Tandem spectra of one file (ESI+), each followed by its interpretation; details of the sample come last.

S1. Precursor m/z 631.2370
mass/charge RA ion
147.0577 25
181.0482 45
209.0813 24 C11H13O4+
217.0864 17 C13H13O3+
233.0677 33
235.0046 19 C5H8NaO9+
265.1004 17
268.0696 17 C14H13NaO4+•
285.1101 17
297.1139 23 C18H17O4+
327.1074 18 C15H19O8+
333.1461 21
373.1248 22 C18H22NaO7+
379.1114 17
401.1239 20
449.1454 23 C22H25O10+ (loss of C8H15NaO3)
599.2424 26
631.2354 100 C30H40NaO13+ precursor
-> Ion formula probably C30H40NaO13+. This ion alone may not settle the call. Retention time: 199 s.

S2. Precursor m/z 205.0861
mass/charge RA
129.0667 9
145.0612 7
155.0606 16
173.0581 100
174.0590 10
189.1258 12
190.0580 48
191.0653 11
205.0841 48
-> Ion formula probably C12H13O3+. A better scan would help confirm this. Retention time: 228 s.

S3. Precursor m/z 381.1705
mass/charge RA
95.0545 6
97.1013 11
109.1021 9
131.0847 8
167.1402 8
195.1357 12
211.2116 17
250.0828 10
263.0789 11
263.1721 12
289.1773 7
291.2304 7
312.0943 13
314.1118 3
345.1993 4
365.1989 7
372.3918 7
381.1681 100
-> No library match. No formula scored well. Small ions: 109.1021 C8H13+, 97.1013 C7H13+. Retention time: 360 s.

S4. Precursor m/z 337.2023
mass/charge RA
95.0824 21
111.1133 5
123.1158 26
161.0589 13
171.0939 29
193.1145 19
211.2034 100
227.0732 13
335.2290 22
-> Ion formula probably C16H33O5S+. A better scan would help confirm this. Much of the strong signal is not assigned to this ion. Retention time: 362 s.

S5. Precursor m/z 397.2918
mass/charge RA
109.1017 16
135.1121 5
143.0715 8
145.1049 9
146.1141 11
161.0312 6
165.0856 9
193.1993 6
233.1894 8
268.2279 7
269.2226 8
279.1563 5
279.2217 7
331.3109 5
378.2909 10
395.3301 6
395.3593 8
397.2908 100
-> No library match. No formula scored well. Small ions: 135.1121 C5H15N2O2+, 109.1017 C8H13+. Retention time: 430 s.

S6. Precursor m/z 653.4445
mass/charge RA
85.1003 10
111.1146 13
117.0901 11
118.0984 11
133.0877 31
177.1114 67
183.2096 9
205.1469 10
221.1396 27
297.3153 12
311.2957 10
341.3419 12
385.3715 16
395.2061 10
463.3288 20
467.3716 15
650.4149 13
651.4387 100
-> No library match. No formula scored well. Small ions: 118.0984 C4H12N3O+, 85.1003 C6H13+. Retention time: 481 s.

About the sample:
Sample origin: Homo sapiens
Acquired on: maXis
Preparation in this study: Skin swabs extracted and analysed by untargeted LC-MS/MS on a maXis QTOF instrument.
This injection: clinical group: healthy; material: skin swab
Title: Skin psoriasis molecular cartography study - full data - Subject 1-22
